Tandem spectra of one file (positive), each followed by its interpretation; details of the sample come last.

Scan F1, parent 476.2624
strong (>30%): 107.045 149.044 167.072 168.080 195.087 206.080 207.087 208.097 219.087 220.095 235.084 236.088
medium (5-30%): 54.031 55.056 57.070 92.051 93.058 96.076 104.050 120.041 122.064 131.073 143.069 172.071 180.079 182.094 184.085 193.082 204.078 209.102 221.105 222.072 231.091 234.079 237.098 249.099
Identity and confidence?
By mass alone: 104.050 C7H6N+, 57.070 C4H9+. No confident formula. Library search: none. Elutes at 1.7 min.

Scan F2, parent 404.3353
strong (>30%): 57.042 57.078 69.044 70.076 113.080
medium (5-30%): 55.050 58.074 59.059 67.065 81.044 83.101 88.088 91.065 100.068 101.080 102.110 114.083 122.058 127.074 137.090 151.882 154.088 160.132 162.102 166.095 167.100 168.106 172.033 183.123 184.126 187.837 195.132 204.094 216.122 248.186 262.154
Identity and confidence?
By mass alone: 113.080 C4H9N4+, 101.080 C3H9N4+, 88.088 C3H10N3+, 69.044 C3H5N2+, 59.059 C2H7N2+. No confident formula. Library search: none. Elutes at 2.1 min.

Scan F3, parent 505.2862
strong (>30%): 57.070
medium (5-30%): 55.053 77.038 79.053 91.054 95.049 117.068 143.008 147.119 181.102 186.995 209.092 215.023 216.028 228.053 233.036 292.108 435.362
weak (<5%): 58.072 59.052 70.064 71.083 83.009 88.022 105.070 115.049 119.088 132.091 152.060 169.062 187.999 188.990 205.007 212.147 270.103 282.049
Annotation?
Best ion formula, uncertain: C29H46O3PS+. Elutes at 3.3 min.
Assigned peaks: m/z 181.102 C14H13+ | m/z 147.119 C8H19S+ | m/z 117.068 C9H9+ | m/z 105.070 C8H9+ | m/z 91.054 C7H7+ | m/z 79.053 C6H7+ | m/z 77.038 C6H5+ | m/z 57.070 C4H9+ | m/z 55.053 C4H7+
Ranked candidates for C29H45O3PS [M+H]+: CSP(=O)(Oc1ccc(C(C)(C)C)cc1C(C)(C)C)Oc1ccc(C(C)(C)C)cc1C(C)(C)C (in silico) 0.15 | not listed 0.85

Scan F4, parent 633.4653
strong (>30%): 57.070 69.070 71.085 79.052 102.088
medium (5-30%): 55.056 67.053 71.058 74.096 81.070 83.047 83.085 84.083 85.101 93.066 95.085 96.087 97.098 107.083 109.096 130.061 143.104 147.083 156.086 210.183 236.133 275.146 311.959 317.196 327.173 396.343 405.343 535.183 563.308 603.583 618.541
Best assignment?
By mass alone: 85.101 C6H13+, 83.085 C6H11+, 81.070 C6H9+, 74.096 C4H12N+, 71.085 C5H11+, 69.070 C5H9+, 57.070 C4H9+. No confident formula. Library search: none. Elutes at 3.4 min.

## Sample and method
Species: Antarctic bacteria
MS platform: Agilent QTOF
Study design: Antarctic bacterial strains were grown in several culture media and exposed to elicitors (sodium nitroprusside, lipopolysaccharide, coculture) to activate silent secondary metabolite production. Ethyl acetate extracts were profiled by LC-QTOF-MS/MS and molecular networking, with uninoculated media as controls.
Medium: IMA
Study: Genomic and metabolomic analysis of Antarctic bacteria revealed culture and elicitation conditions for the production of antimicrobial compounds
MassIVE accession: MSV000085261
